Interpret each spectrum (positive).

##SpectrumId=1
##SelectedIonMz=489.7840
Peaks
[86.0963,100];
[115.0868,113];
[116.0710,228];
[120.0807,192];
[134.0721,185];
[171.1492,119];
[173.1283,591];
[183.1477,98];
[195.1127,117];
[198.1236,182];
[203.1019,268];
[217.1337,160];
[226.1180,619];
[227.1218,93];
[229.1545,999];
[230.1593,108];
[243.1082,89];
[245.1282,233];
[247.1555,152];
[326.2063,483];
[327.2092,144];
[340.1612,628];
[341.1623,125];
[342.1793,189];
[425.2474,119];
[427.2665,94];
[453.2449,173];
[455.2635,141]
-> Small ions: 116.0710 C5H10NO2+, 115.0868 C5H11N2O+, 86.0963 C5H12N+. It comes off at 3.8 min.

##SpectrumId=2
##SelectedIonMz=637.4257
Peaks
[120.0805,72] [C8H10N+];
[166.0532,197];
[169.1332,437] [C9H17N2O+];
[171.1495,87] [C9H19N2O+];
[183.1481,210] [C10H19N2O+];
[185.1639,212] [C10H21N2O+];
[197.1292,350] [C10H17N2O2+];
[199.1090,62] [C9H15N2O3+];
[211.1447,284] [C11H19N2O2+];
[213.1604,369] [C11H21N2O2+];
[214.1626,65];
[215.1392,119] [C10H19N2O3+];
[217.1326,71] [C13H17N2O+];
[227.1024,63];
[229.1545,999] [C11H21N2O3+];
[230.1565,151];
[244.1282,144];
[245.1276,99] [C14H17N2O2+];
[257.1277,73] [C15H17N2O2+];
[265.1232,71];
[310.2122,354];
[311.2132,91];
[312.1876,74] [C10H26N5O6+];
[326.2076,136] [C16H28N3O4+];
[356.1573,79] [C14H22N5O6+];
[409.2795,116];
[425.2748,95];
[583.3191,67]
-> C32H57N6O7+; most likely C32H56N6O7 as [M+H]+. No structure assigned. Estimated probability 0.82. It comes off at 3.9 min.

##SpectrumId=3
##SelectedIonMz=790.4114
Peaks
[120.0807,121] [C8H10N+];
[136.0760,92] [C8H10NO+];
[155.0815,168] [C7H11N2O2+];
[183.1491,34];
[217.1335,63] [C13H17N2O+];
[229.1549,654] [C11H21N2O3+];
[230.1133,46];
[230.1576,108];
[233.1280,204] [C13H17N2O2+];
[245.1267,122];
[252.1331,33];
[261.1231,229] [C14H17N2O3+];
[262.1262,43];
[270.1449,44];
[286.1759,264];
[287.1797,38];
[337.2235,51];
[365.2181,31];
[383.2286,999];
[384.2307,223];
[390.1791,43];
[408.1914,104];
[505.2428,57];
[530.2960,144];
[531.3002,52];
[562.2654,71];
[627.3484,53];
[790.4123,846] [C41H56N7O9+ (precursor)]
-> [M+H]+ of C41H55N7O9; probably CCC(C)C(NC(=O)C1CCCN1C(=O)CNC(=O)C1CCCN1C(=O)C(Cc1ccccc1)NC(=O)C1CCCN1C(=O)C(N)Cc1ccc(O)cc1)C(=O)O or a near isomer. Estimated probability 0.72. It comes off at 3.9 min.
Structure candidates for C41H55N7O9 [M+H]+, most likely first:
CCC(C)C(NC(=O)C1CCCN1C(=O)CNC(=O)C1CCCN1C(=O)C(Cc1ccccc1)NC(=O)C1CCCN1C(=O)C(N)Cc1ccc(O)cc1)C(=O)O 0.72
none of these 0.28

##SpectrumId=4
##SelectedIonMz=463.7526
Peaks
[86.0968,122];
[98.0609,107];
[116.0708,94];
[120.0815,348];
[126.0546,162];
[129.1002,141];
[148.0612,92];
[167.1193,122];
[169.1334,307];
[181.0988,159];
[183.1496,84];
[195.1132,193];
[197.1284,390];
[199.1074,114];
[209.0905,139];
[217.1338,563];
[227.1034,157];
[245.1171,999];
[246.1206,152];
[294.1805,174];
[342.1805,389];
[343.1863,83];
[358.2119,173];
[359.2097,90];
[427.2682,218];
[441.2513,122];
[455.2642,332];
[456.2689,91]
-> Small ions: 116.0708 C5H10NO2+, 86.0968 C5H12N+. It comes off at 3.7 min.

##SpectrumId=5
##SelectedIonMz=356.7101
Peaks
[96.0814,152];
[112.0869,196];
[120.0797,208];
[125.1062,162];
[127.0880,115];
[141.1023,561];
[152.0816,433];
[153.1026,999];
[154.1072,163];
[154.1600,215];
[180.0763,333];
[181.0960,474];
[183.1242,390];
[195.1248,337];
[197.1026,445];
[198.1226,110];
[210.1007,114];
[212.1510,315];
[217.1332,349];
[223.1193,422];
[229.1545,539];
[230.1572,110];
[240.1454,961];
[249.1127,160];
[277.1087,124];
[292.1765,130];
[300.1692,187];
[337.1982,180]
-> Small ions: 154.1600 C10H20N+, 96.0814 C6H10N+. It comes off at 3.6 min.

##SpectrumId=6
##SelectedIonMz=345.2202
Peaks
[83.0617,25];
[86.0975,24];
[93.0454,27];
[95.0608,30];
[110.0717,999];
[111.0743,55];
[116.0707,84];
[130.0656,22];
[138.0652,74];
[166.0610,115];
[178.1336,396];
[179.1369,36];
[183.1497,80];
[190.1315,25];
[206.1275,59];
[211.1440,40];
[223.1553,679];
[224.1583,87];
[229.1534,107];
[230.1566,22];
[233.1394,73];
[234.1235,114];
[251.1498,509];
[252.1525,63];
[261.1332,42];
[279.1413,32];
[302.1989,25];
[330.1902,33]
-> Probably not a sample metabolite as such: magnesium adduct ion, MgC13H34N2O5Na+. Estimated probability 0.51. It comes off at 3.8 min.

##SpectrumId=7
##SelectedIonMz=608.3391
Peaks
[116.0712,171] [C5H10NO2+];
[167.1190,45] [C9H15N2O+];
[183.1494,827] [C10H19N2O+];
[184.1522,97];
[195.1128,210] [C10H15N2O2+];
[209.1284,43] [C11H17N2O2+];
[211.1442,643] [C11H19N2O2+];
[212.1461,79];
[223.1086,46] [C11H15N2O3+];
[229.1551,100] [C11H21N2O3+];
[237.1287,86];
[255.1448,132];
[265.1307,55];
[283.1394,193];
[284.1348,41];
[320.1603,999];
[321.1630,157];
[326.2074,389];
[327.2090,78];
[352.1977,49];
[362.1812,45];
[363.1673,57] [C17H23N4O5+];
[380.1923,216];
[405.2492,77];
[433.2437,144];
[434.2461,41];
[465.2812,116];
[493.2773,122]
-> C28H46N7O8+; most likely C28H45N7O8 as [M+H]+. No structure assigned. Estimated probability 0.86. It comes off at 3.5 min.

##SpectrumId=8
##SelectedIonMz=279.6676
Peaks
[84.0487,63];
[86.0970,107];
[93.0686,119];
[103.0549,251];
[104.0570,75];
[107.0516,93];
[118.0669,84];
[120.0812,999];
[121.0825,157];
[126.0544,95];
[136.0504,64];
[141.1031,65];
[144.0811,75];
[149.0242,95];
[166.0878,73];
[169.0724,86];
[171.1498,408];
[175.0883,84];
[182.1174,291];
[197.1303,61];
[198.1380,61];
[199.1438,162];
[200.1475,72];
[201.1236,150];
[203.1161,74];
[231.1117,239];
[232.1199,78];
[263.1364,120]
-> No confident match or formula. It comes off at 3.6 min.

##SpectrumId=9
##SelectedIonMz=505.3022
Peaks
[86.0972,40];
[136.0760,330] [C8H10NO+];
[137.0791,27];
[155.0816,20];
[183.1497,95] [C10H19N2O+];
[229.1553,999] [C11H21N2O3+];
[230.1585,114];
[249.1601,133] [C14H21N2O2+];
[250.1625,25]
-> [M+H]+ of C26H40N4O6; a weak lead is CCC(C)C(NC(=O)C1CCCN1C(=O)C(NC(=O)C(N)Cc1ccc(O)cc1)C(C)CC)C(=O)O or something close to it. Likely class: Polypeptides. Estimated probability 0.53. It comes off at 3.5 min.
Structure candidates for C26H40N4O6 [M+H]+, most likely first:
CCC(C)C(NC(=O)C1CCCN1C(=O)C(NC(=O)C(N)Cc1ccc(O)cc1)C(C)CC)C(=O)O 0.38
CCC(C)C(NC(=O)C1CCCN1C(=O)C(CC(C)C)NC(=O)C(N)Cc1ccc(O)cc1)C(=O)O (in silico) 0.03
CCC(C)C(NC(=O)C(N)Cc1ccc(O)cc1)C(=O)N1CCCC1C(=O)NC(CC(C)C)C(=O)O (in silico) 0.03
none of these 0.56

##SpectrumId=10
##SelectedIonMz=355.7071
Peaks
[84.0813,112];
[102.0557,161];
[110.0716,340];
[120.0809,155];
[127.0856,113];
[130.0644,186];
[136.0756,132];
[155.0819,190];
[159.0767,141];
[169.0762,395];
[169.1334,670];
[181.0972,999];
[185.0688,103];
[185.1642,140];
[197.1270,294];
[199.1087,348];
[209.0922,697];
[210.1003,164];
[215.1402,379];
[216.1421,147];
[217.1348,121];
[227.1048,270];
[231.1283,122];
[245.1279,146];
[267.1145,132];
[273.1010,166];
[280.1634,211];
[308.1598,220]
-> Small ions: 102.0557 C4H8NO2+, 84.0813 C5H10N+. It comes off at 3.4 min.

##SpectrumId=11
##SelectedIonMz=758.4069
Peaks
[155.0807,42] [C7H11N2O2+];
[171.1128,41] [C8H15N2O2+];
[183.1479,59];
[199.1077,130] [C9H15N2O3+];
[211.1443,79] [C11H19N2O2+];
[215.1389,115] [C10H19N2O3+];
[217.1339,270] [C13H17N2O+];
[227.1027,325];
[228.1052,41];
[229.1176,67];
[229.1552,147] [C11H21N2O3+];
[230.1562,41];
[244.1318,39];
[245.1272,169];
[247.1295,54];
[268.1652,109] [C13H22N3O3+];
[326.1706,53];
[326.2073,46];
[344.1808,999];
[345.1842,190];
[387.2367,45];
[415.2308,54];
[471.2222,57];
[491.2490,77];
[588.3011,358];
[589.3043,130];
[756.4037,106];
[758.4075,153]
-> C37H56N7O10+; most likely C37H55N7O10 as [M+H]+. No structure assigned. Likely class: Carboxylic acids and derivatives. Estimated probability 0.86. It comes off at 3.8 min.
Structure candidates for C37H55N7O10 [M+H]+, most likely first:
CC(NC(=O)C(N)C(C)C)C(=O)N1CCCC1C(=O)NC(Cc1ccccc1)C(=O)N1CCCC1C(=O)NC(CCC(=O)O)C(=O)NC(C(=O)O)C(C)C (in silico) 0.22
none of these 0.78

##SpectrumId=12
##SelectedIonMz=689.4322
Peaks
[110.0715,114] [C5H8N3+];
[116.0707,40];
[178.1335,46] [C10H16N3+];
[183.1485,127] [C10H19N2O+];
[211.1437,118];
[212.1029,31];
[213.1226,26];
[215.1382,28];
[217.0835,22];
[223.1546,286];
[224.1582,45];
[229.1549,999] [C11H21N2O3+];
[230.1579,91];
[244.1295,25];
[251.1501,424];
[252.1532,51];
[263.1381,33];
[324.2264,27];
[326.2056,60];
[342.2390,32];
[360.1932,24];
[364.2330,68];
[433.2923,25];
[439.2906,174];
[440.2912,28];
[461.2858,136];
[462.2881,33];
[689.4329,256] [C34H57N8O7+ (precursor)]
-> [M+H]+ of C34H56N8O7; a weak lead is CC(C)CC(NC(=O)C1CCCN1C(=O)C(CC(C)C)NC(=O)C1CCCN1C(=O)C(CC(C)C)NC(=O)C(N)Cc1cnc[nH]1)C(=O)O or something close to it. Estimated probability 0.51. It comes off at 3.8 min.
Structure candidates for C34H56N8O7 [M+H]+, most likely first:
CC(C)CC(NC(=O)C1CCCN1C(=O)C(CC(C)C)NC(=O)C1CCCN1C(=O)C(CC(C)C)NC(=O)C(N)Cc1cnc[nH]1)C(=O)O 0.31
CC(C)CC(N)C(=O)NC(Cc1cnc[nH]1)C(=O)NC(CC(C)C)C(=O)N1CCCC1C(=O)NC(CC(C)C)C(=O)N1CCCC1C(=O)O 0.04
none of these 0.65

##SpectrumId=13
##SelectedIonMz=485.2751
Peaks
[86.1007,63];
[110.0712,40] [C5H8N3+];
[116.0710,67] [C5H10NO2+];
[120.0807,53] [C8H10N+];
[130.0658,41] [C9H8N+];
[132.0811,764] [C9H10N+];
[133.0841,98];
[136.0739,54];
[183.1499,74] [C10H19N2O+];
[187.1074,60] [C8H15N2O3+];
[195.0399,46] [C8H7N2O4+];
[195.1127,37];
[197.1290,49] [C10H17N2O2+];
[201.1387,999] [C13H17N2+];
[202.1422,105];
[212.0668,103] [C8H10N3O4+];
[217.1330,60] [C13H17N2O+];
[229.0926,105] [C8H13N4O4+];
[229.1331,463] [C14H17N2O+];
[230.1353,63];
[233.1287,49] [C13H17N2O2+];
[241.1539,369] [C12H21N2O3+];
[242.1594,57];
[245.1265,85];
[257.1280,306] [C15H17N2O2+];
[258.1309,88];
[340.1244,66];
[388.2217,44] [C21H30N3O4+]
-> Best ion formula, uncertain: C26H37N4O5+. Estimated probability 0.59. It comes off at 3.9 min.

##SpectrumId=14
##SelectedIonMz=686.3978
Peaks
[112.0873,31] [C5H10N3+];
[155.0826,45] [C7H11N2O2+];
[157.1087,47] [C6H13N4O+];
[169.1080,61] [C7H13N4O+];
[183.1485,32] [C10H19N2O+];
[197.1032,72];
[211.1445,24] [C11H19N2O2+];
[214.1294,22] [C8H16N5O2+];
[215.1389,28];
[217.1337,31] [C13H17N2O+];
[229.1550,157] [C11H21N2O3+];
[230.1131,23];
[230.1577,25];
[245.1256,26];
[252.1347,17];
[286.1763,19];
[343.1963,36];
[413.2292,45];
[430.2532,20];
[440.2510,41];
[441.2285,20];
[458.2487,20];
[556.2855,39] [C27H38N7O6+];
[573.3152,92];
[574.3177,32];
[669.3711,99] [C33H49N8O7+];
[670.3761,46];
[686.3988,999] [C33H52N9O7+ (precursor)]
-> [M+H]+ of C33H51N9O7; a weak lead is CCC(C)C(NC(=O)C1CCCN1C(=O)C(Cc1ccccc1)NC(=O)C1CCCN1C(=O)CNC(=O)C(N)CCCNC(=N)N)C(=O)O or something close to it. Likely class: Polypeptides. Estimated probability 0.62. It comes off at 3.5 min.
Structure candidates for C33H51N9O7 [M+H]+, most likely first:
CCC(C)C(NC(=O)C1CCCN1C(=O)C(Cc1ccccc1)NC(=O)C1CCCN1C(=O)CNC(=O)C(N)CCCNC(=N)N)C(=O)O 0.62
CC(C)CC(NC(=O)C1CCCN1C(=O)C(Cc1ccccc1)NC(=O)C1CCCN1C(=O)CNC(=O)C(N)CCCNC(=N)N)C(=O)O (in silico) 0.03
none of these 0.35

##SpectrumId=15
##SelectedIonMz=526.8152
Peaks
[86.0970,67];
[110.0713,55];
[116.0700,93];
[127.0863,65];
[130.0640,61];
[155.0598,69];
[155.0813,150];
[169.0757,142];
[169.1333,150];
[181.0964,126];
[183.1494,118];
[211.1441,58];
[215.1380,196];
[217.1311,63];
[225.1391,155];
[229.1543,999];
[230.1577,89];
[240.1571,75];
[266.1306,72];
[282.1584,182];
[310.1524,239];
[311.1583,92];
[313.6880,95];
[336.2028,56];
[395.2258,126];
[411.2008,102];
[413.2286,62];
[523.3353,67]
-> Small ions: 116.0700 C5H10NO2+, 86.0970 C5H12N+. It comes off at 3.9 min.

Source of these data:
Source given for the study: environmental samples
MS platform: maXis
Preparation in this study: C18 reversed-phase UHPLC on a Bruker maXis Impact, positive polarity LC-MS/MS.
Material: bacterial isolate
Setting: cave
Title: Cave Bacteria Metabolic Profiling
